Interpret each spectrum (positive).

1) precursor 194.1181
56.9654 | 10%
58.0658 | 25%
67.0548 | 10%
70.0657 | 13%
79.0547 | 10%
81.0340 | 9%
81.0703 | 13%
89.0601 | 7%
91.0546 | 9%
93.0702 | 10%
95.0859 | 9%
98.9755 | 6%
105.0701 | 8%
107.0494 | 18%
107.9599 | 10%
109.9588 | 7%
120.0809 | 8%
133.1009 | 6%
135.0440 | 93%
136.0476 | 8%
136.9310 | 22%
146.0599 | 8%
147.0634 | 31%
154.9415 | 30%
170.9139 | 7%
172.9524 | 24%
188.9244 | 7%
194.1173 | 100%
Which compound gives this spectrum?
Likely formula C11H15NO2 ([M+H]+, ion C11H16NO2+). Observed at 115 s.
Peak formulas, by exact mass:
  194.1173 = precursor
  146.0599 = C9H8NO+
  135.0440 = C8H7O2+
  133.1009 = C10H13+
  120.0809 = C8H10N+
  107.0494 = C7H7O+
  105.0701 = C8H9+
  95.0859 = C7H11+
  93.0702 = C7H9+
  91.0546 = C7H7+
  81.0703 = C6H9+
  81.0340 = C5H5O+
  79.0547 = C6H7+
  70.0657 = C4H8N+
  67.0548 = C5H7+
  58.0658 = C3H8N+

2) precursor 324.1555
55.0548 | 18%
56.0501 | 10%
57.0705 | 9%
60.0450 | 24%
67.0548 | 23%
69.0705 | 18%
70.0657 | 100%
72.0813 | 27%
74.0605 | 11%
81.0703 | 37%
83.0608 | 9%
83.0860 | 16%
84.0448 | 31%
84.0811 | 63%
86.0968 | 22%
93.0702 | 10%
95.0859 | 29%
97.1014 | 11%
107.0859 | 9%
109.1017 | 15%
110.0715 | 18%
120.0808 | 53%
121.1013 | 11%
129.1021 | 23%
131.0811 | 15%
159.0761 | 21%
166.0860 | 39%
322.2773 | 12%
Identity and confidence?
Likely formula C15H21N3O5 ([M+H]+, ion C15H22N3O5+). Likely class: Polypeptides. Observed at 115 s.
Candidates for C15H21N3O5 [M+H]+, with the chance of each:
  Ala-Ser-Phe, CC(N)C(=O)NC(CO)C(=O)NC(Cc1ccccc1)C(=O)O (0.29)
  Ser-Ala-Phe, CC(NC(=O)C(N)CO)C(=O)NC(Cc1ccccc1)C(=O)O (0.08)
  not listed (0.63)
Peak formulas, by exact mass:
  166.0860 = C9H12NO2+
  159.0761 = C6H11N2O3+
  131.0811 = C5H11N2O2+
  129.1021 = C6H13N2O+
  121.1013 = C9H13+
  120.0808 = C8H10N+
  110.0715 = C5H8N3+
  109.1017 = C8H13+
  107.0859 = C8H11+
  97.1014 = C7H13+
  95.0859 = C7H11+
  93.0702 = C7H9+
  86.0968 = C5H12N+
  84.0811 = C5H10N+
  84.0448 = C4H6NO+
  83.0860 = C6H11+
  83.0608 = C4H7N2+
  81.0703 = C6H9+
  74.0605 = C3H8NO+
  72.0813 = C4H10N+
  70.0657 = C4H8N+
  69.0705 = C5H9+
  67.0548 = C5H7+
  60.0450 = C2H6NO+
  57.0705 = C4H9+
  56.0501 = C3H6N+
  55.0548 = C4H7+

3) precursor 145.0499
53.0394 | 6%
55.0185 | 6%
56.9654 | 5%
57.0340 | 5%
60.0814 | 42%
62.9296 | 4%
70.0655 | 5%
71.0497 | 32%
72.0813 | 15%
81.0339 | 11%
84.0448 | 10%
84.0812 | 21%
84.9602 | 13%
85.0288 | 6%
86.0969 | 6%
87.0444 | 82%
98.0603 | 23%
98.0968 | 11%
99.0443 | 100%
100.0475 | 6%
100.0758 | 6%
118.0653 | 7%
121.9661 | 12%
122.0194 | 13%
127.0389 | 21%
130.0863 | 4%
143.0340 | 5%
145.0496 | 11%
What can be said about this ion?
Mass differences fit H2O to 127.0389, CH2O2 to 99.0443, CH2O2 + H2O to 81.0339, C2H2O3 to 71.0497. Low-mass fragments fit 87.0444 C4H7O2+, 85.0288 C4H5O2+, 84.0448 C4H6NO+, 81.0339 C5H5O+, 71.0497 C4H7O+, 55.0185 C3H3O+, 53.0394 C4H5+. Observed at 116 s.

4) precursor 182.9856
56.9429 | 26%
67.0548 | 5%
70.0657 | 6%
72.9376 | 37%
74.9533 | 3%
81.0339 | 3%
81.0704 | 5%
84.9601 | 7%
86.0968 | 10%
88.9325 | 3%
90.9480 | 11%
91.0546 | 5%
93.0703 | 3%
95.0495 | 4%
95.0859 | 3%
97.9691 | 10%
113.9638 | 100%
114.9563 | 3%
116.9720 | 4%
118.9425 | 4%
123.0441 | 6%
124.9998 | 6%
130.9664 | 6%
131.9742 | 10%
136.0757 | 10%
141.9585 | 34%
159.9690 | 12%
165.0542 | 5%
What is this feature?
Reads as inorganic or metal-containing ion. Observed at 117 s.

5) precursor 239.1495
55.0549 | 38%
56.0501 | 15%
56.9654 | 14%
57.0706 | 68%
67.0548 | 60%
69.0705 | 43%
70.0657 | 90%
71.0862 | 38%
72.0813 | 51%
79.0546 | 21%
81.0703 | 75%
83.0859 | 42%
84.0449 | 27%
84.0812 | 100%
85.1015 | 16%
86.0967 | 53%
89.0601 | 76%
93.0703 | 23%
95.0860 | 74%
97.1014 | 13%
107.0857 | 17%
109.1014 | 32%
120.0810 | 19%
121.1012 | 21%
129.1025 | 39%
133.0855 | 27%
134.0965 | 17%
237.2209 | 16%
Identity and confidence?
Low-mass fragments fit 134.0965 C9H12N+, 120.0810 C8H10N+, 89.0601 C4H9O2+, 86.0967 C5H12N+, 85.1015 C6H13+, 84.0812 C5H10N+, 84.0449 C4H6NO+, 72.0813 C4H10N+, 71.0862 C5H11+, 70.0657 C4H8N+, 57.0706 C4H9+, 56.0501 C3H6N+. Observed at 117 s.

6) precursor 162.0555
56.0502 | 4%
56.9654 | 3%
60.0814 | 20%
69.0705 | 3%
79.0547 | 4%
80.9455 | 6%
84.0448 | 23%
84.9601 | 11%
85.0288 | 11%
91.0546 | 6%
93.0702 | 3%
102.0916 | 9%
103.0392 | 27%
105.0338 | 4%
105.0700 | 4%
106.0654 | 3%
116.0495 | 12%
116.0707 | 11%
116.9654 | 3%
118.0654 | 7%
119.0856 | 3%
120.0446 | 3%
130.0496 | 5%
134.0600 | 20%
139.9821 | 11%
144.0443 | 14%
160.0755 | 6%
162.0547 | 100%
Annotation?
Tentative composition C9H8NO2+. Observed at 121 s.

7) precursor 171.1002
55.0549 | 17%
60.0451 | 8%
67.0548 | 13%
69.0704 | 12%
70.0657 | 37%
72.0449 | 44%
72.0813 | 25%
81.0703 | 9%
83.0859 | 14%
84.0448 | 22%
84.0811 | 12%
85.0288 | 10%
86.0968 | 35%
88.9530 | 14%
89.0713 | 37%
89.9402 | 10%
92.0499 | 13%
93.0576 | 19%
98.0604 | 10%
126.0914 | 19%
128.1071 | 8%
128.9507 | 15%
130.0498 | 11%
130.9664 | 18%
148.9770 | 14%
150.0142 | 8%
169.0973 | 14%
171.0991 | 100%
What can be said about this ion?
Low-mass fragments fit 98.0604 C5H8NO+, 85.0288 C4H5O2+, 83.0859 C6H11+, 81.0703 C6H9+, 69.0704 C5H9+, 67.0548 C5H7+. Observed at 131 s.

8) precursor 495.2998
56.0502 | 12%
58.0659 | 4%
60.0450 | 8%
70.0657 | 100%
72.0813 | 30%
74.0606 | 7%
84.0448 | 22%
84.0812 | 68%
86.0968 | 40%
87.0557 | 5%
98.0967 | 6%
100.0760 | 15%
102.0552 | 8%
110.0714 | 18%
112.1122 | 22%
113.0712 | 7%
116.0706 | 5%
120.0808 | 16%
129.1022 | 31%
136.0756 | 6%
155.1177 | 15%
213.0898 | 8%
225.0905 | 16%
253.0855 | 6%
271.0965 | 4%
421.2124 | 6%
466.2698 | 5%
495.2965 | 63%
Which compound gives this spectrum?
Likely formula C28H38N4O4 ([M+H]+, ion C28H39N4O4+). Observed at 134 s.
Candidates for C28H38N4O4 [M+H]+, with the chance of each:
  O=C1CC2NCCCNCCCCN(CCCN1)C(=O)CCc1ccc(O)c(c1)Oc1ccc2cc1 (in silico) (0.17)
  not listed (0.83)
Peak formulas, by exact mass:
  495.2965 = precursor
  466.2698 = C27H36N3O4+
  421.2124 = C25H29N2O4+
  271.0965 = C16H15O4+
  253.0855 = C16H13O3+
  225.0905 = C15H13O2+
  155.1177 = C8H15N2O+
  136.0756 = C8H10NO+
  129.1022 = C6H13N2O+
  120.0808 = C8H10N+
  116.0706 = C5H10NO2+
  113.0712 = C5H9N2O+
  112.1122 = C7H14N+
  110.0714 = C5H8N3+
  102.0552 = C4H8NO2+
  100.0760 = C5H10NO+
  98.0967 = C6H12N+
  87.0557 = C3H7N2O+
  86.0968 = C5H12N+
  84.0812 = C5H10N+
  84.0448 = C4H6NO+
  74.0606 = C3H8NO+
  72.0813 = C4H10N+
  70.0657 = C4H8N+
  60.0450 = C2H6NO+
  58.0659 = C3H8N+
  56.0502 = C3H6N+

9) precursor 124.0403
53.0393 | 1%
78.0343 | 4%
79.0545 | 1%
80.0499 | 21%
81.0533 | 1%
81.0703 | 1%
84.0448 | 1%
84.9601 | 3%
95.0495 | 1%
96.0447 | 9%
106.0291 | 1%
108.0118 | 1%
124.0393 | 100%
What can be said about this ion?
Likely nicotinic acid, O=C(O)c1cccnc1 or a close isomer (C6H5NO2, [M+H]+). Likely class: Pyridines and derivatives. Observed at 135 s.
Candidates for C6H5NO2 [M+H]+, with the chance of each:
  nicotinic acid, O=C(O)c1cccnc1 (0.45)
  not listed (0.55)
Peak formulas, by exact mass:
  124.0393 = precursor
  106.0291 = C6H4NO+
  96.0447 = C5H6NO+
  80.0499 = C5H6N+
  78.0343 = C5H4N+

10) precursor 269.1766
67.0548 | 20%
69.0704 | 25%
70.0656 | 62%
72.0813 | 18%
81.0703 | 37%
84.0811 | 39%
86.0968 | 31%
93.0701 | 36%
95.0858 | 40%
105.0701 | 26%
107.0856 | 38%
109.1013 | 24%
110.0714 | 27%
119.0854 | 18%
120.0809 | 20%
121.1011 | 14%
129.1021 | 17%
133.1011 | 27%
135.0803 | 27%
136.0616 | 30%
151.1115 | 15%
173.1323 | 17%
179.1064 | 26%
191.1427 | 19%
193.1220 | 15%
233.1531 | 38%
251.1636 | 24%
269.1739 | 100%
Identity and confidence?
Candidate ion formulas, none certain: C16H21N4+ 0.24. Low-mass fragments fit 133.1011 C10H13+, 121.1011 C9H13+, 120.0809 C8H10N+, 119.0854 C9H11+, 110.0714 C5H8N3+, 109.1013 C8H13+, 107.0856 C8H11+, 105.0701 C8H9+, 95.0858 C7H11+, 93.0701 C7H9+, 86.0968 C5H12N+, 84.0811 C5H10N+, 81.0703 C6H9+, 72.0813 C4H10N+, 70.0656 C4H8N+, 69.0704 C5H9+, 67.0548 C5H7+. Observed at 135 s.

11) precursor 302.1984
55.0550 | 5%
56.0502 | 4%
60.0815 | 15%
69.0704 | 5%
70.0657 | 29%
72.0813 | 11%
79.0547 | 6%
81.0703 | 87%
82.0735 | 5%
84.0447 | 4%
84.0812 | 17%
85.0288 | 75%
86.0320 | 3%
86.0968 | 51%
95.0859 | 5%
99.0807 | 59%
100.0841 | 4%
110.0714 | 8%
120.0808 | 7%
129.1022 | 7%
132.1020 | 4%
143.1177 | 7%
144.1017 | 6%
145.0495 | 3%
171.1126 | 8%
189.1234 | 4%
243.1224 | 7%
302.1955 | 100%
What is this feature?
Likely formula C15H27NO5 ([M+H]+, ion C15H28NO5+). Observed at 136 s.
Candidates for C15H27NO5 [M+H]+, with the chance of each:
  CC1CCCC(CC(=O)OC(CC(=O)[O-])C[N+](C)(C)C)O1 (in silico) (0.12)
  not listed (0.88)
Peak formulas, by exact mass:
  302.1955 = precursor
  243.1224 = C12H19O5+
  144.1017 = C7H14NO2+
  132.1020 = C6H14NO2+
  120.0808 = C8H10N+
  99.0807 = C6H11O+
  95.0859 = C7H11+
  86.0968 = C5H12N+
  85.0288 = C4H5O2+
  84.0812 = C5H10N+
  84.0447 = C4H6NO+
  81.0703 = C6H9+
  79.0547 = C6H7+
  72.0813 = C4H10N+
  70.0657 = C4H8N+
  69.0704 = C5H9+
  60.0815 = C3H10N+
  56.0502 = C3H6N+
  55.0550 = C4H7+

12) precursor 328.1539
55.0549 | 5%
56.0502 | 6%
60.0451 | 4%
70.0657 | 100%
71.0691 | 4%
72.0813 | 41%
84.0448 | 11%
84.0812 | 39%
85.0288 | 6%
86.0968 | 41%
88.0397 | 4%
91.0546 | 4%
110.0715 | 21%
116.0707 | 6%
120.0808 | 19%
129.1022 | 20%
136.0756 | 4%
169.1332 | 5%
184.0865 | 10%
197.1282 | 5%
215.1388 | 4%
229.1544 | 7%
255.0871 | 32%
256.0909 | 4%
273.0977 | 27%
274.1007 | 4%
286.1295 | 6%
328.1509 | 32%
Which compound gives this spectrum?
Low-mass fragments fit 120.0808 C8H10N+, 116.0707 C5H10NO2+, 86.0968 C5H12N+, 85.0288 C4H5O2+, 84.0812 C5H10N+, 84.0448 C4H6NO+, 72.0813 C4H10N+, 70.0657 C4H8N+, 56.0502 C3H6N+, 55.0549 C4H7+. Observed at 136 s.

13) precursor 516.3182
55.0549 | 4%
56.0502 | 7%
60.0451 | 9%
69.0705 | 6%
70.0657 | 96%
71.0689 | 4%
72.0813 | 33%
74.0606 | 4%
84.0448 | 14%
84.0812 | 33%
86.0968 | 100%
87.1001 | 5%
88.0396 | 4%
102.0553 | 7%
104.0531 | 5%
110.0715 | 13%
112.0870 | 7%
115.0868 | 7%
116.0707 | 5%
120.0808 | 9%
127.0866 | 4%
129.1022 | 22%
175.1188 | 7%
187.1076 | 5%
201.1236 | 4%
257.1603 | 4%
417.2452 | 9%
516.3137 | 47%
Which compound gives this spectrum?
Candidate ion formulas, none certain: C27H42N5O5+ 0.10. Low-mass fragments fit 120.0808 C8H10N+, 116.0707 C5H10NO2+, 115.0868 C5H11N2O+, 112.0870 C5H10N3+, 102.0553 C4H8NO2+, 86.0968 C5H12N+, 84.0812 C5H10N+, 84.0448 C4H6NO+, 72.0813 C4H10N+, 70.0657 C4H8N+, 69.0705 C5H9+, 60.0451 C2H6NO+, 56.0502 C3H6N+. Observed at 137 s.

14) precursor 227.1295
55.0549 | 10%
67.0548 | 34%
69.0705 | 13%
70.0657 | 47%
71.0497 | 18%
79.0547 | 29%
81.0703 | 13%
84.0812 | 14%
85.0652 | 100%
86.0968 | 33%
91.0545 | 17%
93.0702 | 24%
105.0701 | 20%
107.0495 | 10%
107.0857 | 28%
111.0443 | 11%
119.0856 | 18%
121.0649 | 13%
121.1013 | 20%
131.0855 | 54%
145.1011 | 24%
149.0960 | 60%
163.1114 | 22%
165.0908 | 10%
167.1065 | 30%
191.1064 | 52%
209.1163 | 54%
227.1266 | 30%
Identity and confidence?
Low-mass fragments fit 121.1013 C9H13+, 119.0856 C9H11+, 107.0857 C8H11+, 107.0495 C7H7O+, 105.0701 C8H9+, 93.0702 C7H9+, 91.0545 C7H7+, 86.0968 C5H12N+, 85.0652 C5H9O+, 84.0812 C5H10N+, 81.0703 C6H9+, 79.0547 C6H7+, 71.0497 C4H7O+, 70.0657 C4H8N+, 69.0705 C5H9+, 67.0548 C5H7+, 55.0549 C4H7+. Observed at 138 s.

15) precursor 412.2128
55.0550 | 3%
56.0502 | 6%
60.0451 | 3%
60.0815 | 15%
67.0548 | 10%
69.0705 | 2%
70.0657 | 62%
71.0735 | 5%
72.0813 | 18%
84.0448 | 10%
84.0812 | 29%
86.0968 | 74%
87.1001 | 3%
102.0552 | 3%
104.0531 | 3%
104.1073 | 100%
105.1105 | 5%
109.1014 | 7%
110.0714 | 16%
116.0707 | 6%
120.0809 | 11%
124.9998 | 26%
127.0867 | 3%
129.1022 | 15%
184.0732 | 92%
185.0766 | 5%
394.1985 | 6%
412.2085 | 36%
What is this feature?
Tentative composition C17H35NO8P+. Observed at 138 s.
Peak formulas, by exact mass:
  412.2085 = precursor
  394.1985 = C17H33NO7P+
  184.0732 = C5H15NO4P+
  124.9998 = C2H6O4P+
  120.0809 = C8H10N+
  116.0707 = C5H10NO2+
  109.1014 = C8H13+
  104.1073 = C5H14NO+
  86.0968 = C5H12N+
  84.0812 = C5H10N+
  84.0448 = C4H6NO+
  72.0813 = C4H10N+
  70.0657 = C4H8N+
  67.0548 = C5H7+
  60.0815 = C3H10N+
  56.0502 = C3H6N+

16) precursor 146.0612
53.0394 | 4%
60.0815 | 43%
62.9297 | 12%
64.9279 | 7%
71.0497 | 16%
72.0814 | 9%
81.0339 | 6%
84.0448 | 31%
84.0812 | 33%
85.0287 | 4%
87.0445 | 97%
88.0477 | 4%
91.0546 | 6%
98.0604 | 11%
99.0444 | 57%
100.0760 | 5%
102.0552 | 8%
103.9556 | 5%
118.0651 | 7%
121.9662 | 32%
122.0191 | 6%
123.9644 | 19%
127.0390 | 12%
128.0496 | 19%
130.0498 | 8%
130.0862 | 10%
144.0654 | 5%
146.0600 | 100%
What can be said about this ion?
Tentative composition C9H8NO+. Some main peaks are unassigned, so the spectrum may be mixed. Observed at 138 s.

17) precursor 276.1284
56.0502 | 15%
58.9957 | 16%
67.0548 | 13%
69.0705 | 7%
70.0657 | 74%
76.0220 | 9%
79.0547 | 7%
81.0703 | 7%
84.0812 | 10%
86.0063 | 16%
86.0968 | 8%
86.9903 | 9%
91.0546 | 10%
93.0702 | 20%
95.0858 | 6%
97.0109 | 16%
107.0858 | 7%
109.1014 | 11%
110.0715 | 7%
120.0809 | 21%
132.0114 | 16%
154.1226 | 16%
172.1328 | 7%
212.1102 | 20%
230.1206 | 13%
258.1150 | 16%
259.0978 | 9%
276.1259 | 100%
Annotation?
Tentatively 2-(7-carboxyheptyl)-1,3-thiazolidine-4-carboxylic acid, O=C(O)CCCCCCCC1NC(C(=O)O)CS1 (C12H21NO4S, [M+H]+). Observed at 138 s.
Candidates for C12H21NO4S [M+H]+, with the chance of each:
  2-(7-carboxyheptyl)-1,3-thiazolidine-4-carboxylic acid, O=C(O)CCCCCCCC1NC(C(=O)O)CS1 (0.69)
  not listed (0.31)
Peak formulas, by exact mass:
  276.1259 = precursor
  258.1150 = C12H20NO3S+
  230.1206 = C11H20NO2S+
  212.1102 = C11H18NOS+
  172.1328 = C9H18NO2+
  154.1226 = C9H16NO+
  132.0114 = C4H6NO2S+
  120.0809 = C8H10N+
  109.1014 = C8H13+
  107.0858 = C8H11+
  97.0109 = C5H5S+
  95.0858 = C7H11+
  93.0702 = C7H9+
  91.0546 = C7H7+
  86.9903 = C3H3OS+
  86.0968 = C5H12N+
  86.0063 = C3H4NS+
  84.0812 = C5H10N+
  81.0703 = C6H9+
  79.0547 = C6H7+
  76.0220 = C2H6NS+
  70.0657 = C4H8N+
  69.0705 = C5H9+
  67.0548 = C5H7+
  58.9957 = C2H3S+
  56.0502 = C3H6N+

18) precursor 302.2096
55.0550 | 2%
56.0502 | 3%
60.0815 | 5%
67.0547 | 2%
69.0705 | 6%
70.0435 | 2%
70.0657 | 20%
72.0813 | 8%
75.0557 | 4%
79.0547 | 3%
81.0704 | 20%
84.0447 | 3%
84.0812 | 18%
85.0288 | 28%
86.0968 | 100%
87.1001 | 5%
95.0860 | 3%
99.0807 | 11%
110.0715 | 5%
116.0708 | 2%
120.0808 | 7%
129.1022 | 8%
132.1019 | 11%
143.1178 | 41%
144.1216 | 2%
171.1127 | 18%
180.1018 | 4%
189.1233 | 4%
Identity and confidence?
Tentative composition C14H28N3O4+. This scan alone may not settle the call. Observed at 138 s.
Peak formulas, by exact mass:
  189.1233 = C8H17N2O3+
  171.1127 = C8H15N2O2+
  143.1178 = C7H15N2O+
  132.1019 = C6H14NO2+
  129.1022 = C6H13N2O+
  120.0808 = C8H10N+
  110.0715 = C5H8N3+
  99.0807 = C6H11O+
  86.0968 = C5H12N+
  85.0288 = C4H5O2+
  84.0812 = C5H10N+
  81.0704 = C6H9+
  75.0557 = C2H7N2O+
  72.0813 = C4H10N+
  70.0657 = C4H8N+
  69.0705 = C5H9+
  60.0815 = C3H10N+

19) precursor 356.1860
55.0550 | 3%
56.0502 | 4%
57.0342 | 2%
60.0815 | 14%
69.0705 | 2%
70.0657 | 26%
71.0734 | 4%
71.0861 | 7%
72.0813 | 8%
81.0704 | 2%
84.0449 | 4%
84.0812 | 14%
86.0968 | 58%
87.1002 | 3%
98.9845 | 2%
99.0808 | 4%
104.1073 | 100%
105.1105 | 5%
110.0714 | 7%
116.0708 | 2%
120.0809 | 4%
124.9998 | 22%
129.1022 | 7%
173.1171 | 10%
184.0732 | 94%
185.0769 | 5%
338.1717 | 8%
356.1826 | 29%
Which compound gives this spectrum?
Low-mass fragments fit 110.0714 C5H8N3+, 104.1073 C5H14NO+, 86.0968 C5H12N+, 84.0812 C5H10N+, 72.0813 C4H10N+, 71.0861 C5H11+, 70.0657 C4H8N+, 60.0815 C3H10N+. Observed at 138 s.

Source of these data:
Source: Mus musculus
Acquired on: Q Exactive Plus
Sample metadata: intestine segment position: B; time: 10 days of treatment; material: large intestine tissue; treatment: carnitine; health: acute Chagas disease (T. cruzi infected)
Dataset: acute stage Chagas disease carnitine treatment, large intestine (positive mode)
